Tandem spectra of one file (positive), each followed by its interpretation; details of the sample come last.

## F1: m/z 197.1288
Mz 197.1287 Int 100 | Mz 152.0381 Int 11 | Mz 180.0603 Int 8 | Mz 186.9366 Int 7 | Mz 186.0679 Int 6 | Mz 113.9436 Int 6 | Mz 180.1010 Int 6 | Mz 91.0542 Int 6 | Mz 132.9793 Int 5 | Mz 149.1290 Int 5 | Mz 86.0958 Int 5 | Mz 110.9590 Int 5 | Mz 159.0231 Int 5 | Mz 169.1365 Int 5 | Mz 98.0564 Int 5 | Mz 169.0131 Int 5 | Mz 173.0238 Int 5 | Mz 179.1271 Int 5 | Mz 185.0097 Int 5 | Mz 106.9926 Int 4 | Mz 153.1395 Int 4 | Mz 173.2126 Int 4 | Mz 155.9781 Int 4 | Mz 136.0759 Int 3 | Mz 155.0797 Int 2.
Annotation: Tentative composition C10H17N2O2+. This scan alone may not settle the call. Eluted at 135 s.

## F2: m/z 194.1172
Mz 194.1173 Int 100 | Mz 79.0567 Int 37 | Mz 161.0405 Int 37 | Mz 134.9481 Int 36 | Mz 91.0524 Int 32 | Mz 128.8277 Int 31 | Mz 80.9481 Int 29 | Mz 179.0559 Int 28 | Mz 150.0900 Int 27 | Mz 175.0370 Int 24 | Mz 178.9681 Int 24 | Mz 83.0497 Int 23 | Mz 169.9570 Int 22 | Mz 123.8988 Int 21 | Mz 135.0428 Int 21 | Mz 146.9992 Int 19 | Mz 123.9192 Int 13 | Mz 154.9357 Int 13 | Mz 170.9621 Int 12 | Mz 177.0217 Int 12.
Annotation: Tentative composition C11H16NO2+. This scan alone may not settle the call. Much of the strong signal is not assigned to this ion. Eluted at 138 s.

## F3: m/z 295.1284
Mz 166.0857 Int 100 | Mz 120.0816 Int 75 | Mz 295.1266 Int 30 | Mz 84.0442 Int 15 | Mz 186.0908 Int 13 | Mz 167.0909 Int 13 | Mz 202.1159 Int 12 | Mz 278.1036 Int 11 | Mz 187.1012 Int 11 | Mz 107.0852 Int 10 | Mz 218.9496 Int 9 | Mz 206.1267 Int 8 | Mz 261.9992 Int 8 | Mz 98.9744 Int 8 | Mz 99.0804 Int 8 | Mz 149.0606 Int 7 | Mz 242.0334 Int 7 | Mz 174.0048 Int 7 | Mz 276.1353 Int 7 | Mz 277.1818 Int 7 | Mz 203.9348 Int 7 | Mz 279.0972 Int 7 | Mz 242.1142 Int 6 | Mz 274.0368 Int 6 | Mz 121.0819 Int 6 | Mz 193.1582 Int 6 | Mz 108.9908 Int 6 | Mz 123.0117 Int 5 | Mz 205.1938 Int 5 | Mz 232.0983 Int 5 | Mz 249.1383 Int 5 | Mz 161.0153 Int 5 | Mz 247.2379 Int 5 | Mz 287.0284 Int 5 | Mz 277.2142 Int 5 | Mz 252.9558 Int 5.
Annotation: Tentatively Glutamylphenylalanine, NC(CCC(=O)NC(Cc1ccccc1)C(=O)O)C(=O)O (C14H18N2O5, [M+H]+). Likely class: Carboxylic acids and derivatives. Eluted at 140 s.
Annotated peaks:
- 84.0442 C4H6NO+
- 99.0804 C6H11O+ (C8H8N2O4 lost)
- 107.0852 C8H11+ (C6H8N2O5 lost)
- 120.0816 C8H10N+ (C6H9NO5 lost)
- 149.0606 C9H9O2+ (C5H10N2O3 lost)
- 166.0857 C9H12NO2+ (C5H7NO3 lost)
- 186.0908 C12H12NO+ (C2H7NO4 lost)
- 279.0972 C13H15N2O5+ (CH4 lost)
- 295.1266 C14H19N2O5+ (precursor)
Ranked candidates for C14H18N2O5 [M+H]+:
- Glutamylphenylalanine, NC(CCC(=O)NC(Cc1ccccc1)C(=O)O)C(=O)O: 56%
- none of these: 44%

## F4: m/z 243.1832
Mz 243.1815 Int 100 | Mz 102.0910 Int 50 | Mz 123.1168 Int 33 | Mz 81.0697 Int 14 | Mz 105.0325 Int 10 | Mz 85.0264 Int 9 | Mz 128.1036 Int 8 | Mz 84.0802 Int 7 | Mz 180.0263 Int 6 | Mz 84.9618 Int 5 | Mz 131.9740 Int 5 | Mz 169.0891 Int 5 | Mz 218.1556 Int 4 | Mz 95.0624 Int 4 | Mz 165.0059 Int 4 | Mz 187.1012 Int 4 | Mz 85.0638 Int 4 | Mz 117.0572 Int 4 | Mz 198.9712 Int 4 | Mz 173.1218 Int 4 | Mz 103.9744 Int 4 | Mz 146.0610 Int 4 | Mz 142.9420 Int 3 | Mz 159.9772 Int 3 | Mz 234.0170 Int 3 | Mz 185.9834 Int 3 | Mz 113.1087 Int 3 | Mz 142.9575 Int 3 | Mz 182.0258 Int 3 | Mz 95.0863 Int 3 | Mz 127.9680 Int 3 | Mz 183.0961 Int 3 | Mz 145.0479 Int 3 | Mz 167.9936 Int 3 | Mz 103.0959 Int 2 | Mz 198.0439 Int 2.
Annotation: By mass alone: 123.1168 C9H15+, 81.0697 C6H9+. Eluted at 141 s.

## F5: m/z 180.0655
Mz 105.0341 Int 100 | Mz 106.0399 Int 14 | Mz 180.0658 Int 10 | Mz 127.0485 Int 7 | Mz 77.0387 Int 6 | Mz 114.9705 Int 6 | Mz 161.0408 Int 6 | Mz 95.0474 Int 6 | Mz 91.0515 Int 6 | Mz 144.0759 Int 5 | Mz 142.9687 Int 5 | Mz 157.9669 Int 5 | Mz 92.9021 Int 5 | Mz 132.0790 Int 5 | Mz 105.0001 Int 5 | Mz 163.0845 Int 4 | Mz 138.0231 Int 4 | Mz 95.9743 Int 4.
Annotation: Composition C9H10NO3+; not identified further. Likely class: Benzene and substituted derivatives. This scan alone may not settle the call. Eluted at 143 s.
Annotated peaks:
- 77.0387 C6H5+ (C3H5NO3 lost)
- 105.0341 C7H5O+ (C2H5NO2 lost)
- 180.0658 C9H10NO3+ (precursor)

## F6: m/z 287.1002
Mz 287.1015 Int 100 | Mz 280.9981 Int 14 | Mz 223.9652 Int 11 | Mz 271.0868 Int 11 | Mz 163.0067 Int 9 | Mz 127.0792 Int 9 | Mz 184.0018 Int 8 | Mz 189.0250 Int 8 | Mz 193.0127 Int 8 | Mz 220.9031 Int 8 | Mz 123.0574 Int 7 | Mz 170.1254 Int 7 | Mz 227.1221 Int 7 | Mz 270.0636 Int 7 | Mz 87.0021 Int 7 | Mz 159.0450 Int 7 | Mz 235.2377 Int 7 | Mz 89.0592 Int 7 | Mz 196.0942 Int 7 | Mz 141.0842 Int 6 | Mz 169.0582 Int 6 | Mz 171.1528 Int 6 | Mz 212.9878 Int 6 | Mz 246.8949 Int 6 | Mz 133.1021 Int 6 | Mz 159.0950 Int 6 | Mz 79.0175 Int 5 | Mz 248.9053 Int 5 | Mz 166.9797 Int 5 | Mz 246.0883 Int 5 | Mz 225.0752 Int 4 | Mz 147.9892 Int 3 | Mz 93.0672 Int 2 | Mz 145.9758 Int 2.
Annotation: Tentative composition C13H16N2NaO4+. This scan alone may not settle the call. Eluted at 148 s.

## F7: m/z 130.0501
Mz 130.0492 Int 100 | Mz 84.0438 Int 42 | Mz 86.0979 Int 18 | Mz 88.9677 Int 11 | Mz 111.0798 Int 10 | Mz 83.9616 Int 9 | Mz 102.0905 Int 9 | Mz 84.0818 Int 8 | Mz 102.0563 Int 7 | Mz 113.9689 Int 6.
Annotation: Composition C5H8NO3+; not identified further. This scan alone may not settle the call. Eluted at 150 s.

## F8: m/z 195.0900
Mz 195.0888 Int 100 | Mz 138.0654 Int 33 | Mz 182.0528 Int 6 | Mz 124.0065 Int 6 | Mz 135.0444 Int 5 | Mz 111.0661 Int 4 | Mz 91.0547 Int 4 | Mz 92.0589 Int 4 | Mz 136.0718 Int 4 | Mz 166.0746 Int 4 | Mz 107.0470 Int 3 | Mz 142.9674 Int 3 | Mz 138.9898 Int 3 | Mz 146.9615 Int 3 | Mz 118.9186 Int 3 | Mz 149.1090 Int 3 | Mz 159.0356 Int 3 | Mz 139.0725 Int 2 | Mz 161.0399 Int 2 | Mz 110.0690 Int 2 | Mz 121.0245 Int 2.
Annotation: By mass alone: 91.0547 C7H7+. Eluted at 151 s.

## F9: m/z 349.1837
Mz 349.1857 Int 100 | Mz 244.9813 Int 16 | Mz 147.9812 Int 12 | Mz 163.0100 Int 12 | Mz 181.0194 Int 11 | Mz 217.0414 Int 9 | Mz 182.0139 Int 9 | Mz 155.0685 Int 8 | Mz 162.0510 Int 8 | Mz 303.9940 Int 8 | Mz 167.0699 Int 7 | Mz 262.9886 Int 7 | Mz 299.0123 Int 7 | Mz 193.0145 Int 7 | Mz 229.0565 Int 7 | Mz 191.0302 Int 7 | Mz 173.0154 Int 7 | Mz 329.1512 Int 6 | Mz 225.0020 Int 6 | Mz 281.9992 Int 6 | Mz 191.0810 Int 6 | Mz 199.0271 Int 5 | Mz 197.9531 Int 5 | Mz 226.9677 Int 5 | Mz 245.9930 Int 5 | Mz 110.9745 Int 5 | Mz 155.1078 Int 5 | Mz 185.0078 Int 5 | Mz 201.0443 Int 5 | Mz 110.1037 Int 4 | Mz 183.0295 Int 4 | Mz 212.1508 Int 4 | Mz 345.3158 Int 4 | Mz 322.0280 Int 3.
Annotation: Tentative composition C14H30NaO8+. This ion alone may not settle the call. Eluted at 160 s.

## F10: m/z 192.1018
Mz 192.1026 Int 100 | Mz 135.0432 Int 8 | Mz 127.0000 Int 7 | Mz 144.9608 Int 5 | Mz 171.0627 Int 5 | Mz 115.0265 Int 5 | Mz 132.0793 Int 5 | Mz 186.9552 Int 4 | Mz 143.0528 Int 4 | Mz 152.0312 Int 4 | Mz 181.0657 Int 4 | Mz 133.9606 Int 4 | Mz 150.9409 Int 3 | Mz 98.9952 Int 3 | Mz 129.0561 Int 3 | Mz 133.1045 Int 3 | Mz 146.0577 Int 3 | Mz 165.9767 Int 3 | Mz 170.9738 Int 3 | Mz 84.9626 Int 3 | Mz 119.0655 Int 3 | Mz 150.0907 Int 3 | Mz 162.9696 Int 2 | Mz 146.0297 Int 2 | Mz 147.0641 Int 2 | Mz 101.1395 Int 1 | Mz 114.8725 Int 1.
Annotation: Tentative composition C11H14NO2+. Eluted at 166 s.

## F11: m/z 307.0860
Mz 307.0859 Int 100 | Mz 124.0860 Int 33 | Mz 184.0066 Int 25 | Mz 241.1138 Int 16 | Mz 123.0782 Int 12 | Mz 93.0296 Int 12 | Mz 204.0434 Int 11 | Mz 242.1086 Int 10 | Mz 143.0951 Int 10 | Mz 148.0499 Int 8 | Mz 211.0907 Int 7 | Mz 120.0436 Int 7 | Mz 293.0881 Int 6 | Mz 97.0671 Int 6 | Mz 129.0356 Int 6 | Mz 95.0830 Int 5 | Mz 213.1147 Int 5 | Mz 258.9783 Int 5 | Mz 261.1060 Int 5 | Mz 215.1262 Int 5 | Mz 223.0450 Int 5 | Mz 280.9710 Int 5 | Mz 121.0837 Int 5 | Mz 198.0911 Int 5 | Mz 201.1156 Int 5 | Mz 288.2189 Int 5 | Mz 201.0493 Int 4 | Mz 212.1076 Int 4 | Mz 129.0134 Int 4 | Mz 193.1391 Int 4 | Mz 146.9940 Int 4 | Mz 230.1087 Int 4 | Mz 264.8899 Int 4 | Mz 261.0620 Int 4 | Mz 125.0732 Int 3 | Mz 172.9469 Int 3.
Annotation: Ion C13H15N4O3S+, likely [M+H]+ of C13H14N4O3S; structure open. Eluted at 168 s.

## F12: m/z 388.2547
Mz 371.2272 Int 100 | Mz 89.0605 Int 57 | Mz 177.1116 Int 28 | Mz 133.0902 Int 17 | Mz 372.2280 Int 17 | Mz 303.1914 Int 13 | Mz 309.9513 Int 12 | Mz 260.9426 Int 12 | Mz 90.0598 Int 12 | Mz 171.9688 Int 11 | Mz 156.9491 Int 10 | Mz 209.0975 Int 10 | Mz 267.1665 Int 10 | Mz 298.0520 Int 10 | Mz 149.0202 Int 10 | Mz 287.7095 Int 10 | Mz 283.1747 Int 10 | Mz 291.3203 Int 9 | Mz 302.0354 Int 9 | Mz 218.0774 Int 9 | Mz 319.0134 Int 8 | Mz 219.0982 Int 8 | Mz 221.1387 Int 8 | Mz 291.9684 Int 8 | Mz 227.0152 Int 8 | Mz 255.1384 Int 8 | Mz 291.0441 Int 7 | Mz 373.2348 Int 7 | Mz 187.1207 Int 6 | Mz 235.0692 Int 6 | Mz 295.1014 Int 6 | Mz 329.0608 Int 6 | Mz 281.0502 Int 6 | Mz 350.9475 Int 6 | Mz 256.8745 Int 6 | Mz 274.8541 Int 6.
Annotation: Likely Octaethylene glycol, OCCOCCOCCOCCOCCOCCOCCOCCO (C16H34O9, [M+NH4]+). Eluted at 169 s.
Annotated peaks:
- 89.0605 C4H9O2+ from *CCOCCO
- 177.1116 C8H17O4+ from *CCOCCOCCOCCO
- 283.1747 C12H27O7+ from *OCCOCCOCCOCCOCCOCCO
- 371.2272 C16H35O9+ (NH3 lost)
Ranked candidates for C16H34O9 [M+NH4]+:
- Octaethylene glycol, OCCOCCOCCOCCOCCOCCOCCOCCO: 82%
- none of these: 18%

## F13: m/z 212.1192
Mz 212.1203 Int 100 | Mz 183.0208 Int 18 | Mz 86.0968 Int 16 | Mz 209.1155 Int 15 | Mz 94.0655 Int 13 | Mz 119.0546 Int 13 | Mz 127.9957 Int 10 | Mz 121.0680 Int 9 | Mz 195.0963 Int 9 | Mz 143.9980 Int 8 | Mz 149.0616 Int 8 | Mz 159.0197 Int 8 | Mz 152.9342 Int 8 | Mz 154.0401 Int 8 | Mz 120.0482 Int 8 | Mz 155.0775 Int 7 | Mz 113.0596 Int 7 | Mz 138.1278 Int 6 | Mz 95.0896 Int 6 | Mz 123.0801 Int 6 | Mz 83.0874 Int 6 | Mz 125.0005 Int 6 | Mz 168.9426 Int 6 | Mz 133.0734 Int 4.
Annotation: By mass alone: 138.1278 C9H16N+, 94.0655 C6H8N+, 86.0968 C5H12N+. Eluted at 173 s.

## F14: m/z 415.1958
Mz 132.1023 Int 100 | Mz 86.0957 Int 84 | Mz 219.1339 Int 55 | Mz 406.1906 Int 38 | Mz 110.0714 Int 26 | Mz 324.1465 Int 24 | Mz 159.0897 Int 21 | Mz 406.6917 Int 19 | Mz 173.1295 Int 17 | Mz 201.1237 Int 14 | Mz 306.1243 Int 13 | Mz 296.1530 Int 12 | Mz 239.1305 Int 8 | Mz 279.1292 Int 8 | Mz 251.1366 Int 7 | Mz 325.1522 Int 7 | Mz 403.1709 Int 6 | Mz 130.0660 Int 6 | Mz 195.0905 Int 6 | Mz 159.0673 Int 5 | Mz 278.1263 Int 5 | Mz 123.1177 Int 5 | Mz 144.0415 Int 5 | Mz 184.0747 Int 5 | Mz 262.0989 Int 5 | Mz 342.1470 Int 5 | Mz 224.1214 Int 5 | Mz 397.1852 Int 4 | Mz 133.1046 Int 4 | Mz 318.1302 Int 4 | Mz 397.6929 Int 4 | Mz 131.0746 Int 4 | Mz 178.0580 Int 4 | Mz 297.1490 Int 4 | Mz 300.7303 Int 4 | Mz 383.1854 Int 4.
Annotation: By mass alone: 132.1023 C6H14NO2+, 110.0714 C5H8N3+. Eluted at 175 s.

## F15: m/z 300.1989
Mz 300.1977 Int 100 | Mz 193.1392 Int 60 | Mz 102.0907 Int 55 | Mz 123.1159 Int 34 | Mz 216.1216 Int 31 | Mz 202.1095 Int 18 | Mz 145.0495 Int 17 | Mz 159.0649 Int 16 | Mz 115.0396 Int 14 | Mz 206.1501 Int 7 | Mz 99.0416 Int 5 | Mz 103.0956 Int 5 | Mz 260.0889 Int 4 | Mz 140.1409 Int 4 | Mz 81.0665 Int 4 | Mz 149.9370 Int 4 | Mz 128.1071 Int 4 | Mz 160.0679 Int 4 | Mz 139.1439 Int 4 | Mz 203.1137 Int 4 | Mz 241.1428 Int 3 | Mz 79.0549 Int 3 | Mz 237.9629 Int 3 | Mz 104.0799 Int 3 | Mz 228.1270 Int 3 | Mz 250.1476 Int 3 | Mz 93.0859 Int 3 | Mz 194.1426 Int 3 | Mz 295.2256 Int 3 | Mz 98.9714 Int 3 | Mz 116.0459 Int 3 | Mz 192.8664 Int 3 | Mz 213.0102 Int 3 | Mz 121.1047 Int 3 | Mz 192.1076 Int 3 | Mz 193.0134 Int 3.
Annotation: By mass alone: 128.1071 C7H14NO+. Eluted at 175 s.

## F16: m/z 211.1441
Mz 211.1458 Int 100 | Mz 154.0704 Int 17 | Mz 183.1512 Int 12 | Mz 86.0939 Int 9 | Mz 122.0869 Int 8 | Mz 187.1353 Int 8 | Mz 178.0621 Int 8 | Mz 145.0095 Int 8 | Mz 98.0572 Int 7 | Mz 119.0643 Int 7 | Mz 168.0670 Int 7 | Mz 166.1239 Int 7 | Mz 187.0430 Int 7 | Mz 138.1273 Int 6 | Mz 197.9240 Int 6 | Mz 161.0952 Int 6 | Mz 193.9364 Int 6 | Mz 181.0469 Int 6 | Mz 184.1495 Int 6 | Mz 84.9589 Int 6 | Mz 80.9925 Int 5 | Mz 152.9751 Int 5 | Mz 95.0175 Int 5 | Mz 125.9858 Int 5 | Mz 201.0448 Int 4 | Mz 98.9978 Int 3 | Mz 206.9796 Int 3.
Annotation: Tentative composition C11H19N2O2+. Eluted at 175 s.

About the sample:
Organism or sample type: Homo sapiens
Mass spectrometer: maXis 4G
Preparation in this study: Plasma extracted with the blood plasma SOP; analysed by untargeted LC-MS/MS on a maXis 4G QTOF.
Material: blood plasma
Clinical group: healthy
Dataset: Nobel twin study blood plasma
MassIVE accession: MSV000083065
